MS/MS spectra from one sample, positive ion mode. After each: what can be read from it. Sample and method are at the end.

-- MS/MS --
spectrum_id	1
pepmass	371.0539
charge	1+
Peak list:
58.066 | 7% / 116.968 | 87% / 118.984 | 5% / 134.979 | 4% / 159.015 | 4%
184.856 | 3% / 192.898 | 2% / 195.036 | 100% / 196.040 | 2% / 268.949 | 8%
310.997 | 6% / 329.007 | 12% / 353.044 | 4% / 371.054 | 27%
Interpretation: Reads as metal adduct ion. (p = 0.78). Eluted at 9.8 min.

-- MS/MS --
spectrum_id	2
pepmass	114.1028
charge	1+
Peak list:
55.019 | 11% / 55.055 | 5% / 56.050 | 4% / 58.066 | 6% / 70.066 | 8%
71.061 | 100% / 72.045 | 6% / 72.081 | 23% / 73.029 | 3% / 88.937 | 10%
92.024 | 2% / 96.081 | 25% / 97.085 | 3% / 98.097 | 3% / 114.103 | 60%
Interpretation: Likely formula C5H11N3 ([M+H]+, ion C5H12N3+). (p = 0.73). Eluted at 9.8 min.
Assigned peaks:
- 55.055 C4H7+ (loss of CH5N3)
- 58.066 C3H8N+ (loss of C2H4N2)
- 70.066 C4H8N+ (loss of CH4N2)
- 71.061 C3H7N2+ (loss of C2H5N)
- 72.081 C4H10N+ (loss of CH2N2)
- 114.103 precursor

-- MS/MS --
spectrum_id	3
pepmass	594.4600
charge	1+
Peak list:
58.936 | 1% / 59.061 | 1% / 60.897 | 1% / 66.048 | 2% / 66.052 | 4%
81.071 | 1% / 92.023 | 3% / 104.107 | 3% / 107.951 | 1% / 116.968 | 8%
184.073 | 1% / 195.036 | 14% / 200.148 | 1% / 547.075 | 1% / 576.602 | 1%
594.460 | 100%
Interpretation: Ion formula probably C35H61N3NaO3+. This ion alone may not settle the call. Eluted at 9.8 min.

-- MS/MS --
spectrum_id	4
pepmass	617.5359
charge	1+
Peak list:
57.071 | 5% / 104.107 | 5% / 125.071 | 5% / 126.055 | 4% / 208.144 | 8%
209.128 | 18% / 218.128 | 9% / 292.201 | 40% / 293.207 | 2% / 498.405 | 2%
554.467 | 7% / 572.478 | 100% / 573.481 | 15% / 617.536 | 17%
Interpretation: Fragments with one fitting formula: 125.071 C6H9N2O+, 57.071 C4H9+. No confident formula. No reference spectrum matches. Eluted at 9.8 min.

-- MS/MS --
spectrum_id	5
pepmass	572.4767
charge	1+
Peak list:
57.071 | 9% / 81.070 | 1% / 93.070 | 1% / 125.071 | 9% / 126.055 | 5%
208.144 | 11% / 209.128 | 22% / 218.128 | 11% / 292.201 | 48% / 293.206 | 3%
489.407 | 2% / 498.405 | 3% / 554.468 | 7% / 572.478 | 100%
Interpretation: Ion formula probably C35H62N3O3+. This ion alone may not settle the call. Eluted at 9.8 min.

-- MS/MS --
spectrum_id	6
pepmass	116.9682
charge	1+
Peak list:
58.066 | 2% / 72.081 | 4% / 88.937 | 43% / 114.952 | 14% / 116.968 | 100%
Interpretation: Reads as inorganic or metal-containing ion. (p = 0.80). Eluted at 9.8 min.

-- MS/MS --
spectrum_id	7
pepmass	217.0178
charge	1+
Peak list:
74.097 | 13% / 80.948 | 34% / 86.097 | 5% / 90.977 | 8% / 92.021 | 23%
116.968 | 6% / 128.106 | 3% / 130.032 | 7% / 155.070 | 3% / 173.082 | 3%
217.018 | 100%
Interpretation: Reads as inorganic or metal-containing ion. A better scan would help confirm this. (p = 0.78). Eluted at 9.8 min.

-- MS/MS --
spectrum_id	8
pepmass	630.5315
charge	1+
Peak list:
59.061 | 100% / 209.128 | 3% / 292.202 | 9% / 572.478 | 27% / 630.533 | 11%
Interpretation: Ion formula probably C37H68N5O3+. This ion alone may not settle the call. (p = 0.74). Eluted at 9.8 min.
Assigned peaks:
- 59.061 C2H7N2+
- 292.202 C16H26N3O2+
- 630.533 precursor

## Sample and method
Organism or sample type: Homo sapiens
MS platform: Q-Exactive MS
Study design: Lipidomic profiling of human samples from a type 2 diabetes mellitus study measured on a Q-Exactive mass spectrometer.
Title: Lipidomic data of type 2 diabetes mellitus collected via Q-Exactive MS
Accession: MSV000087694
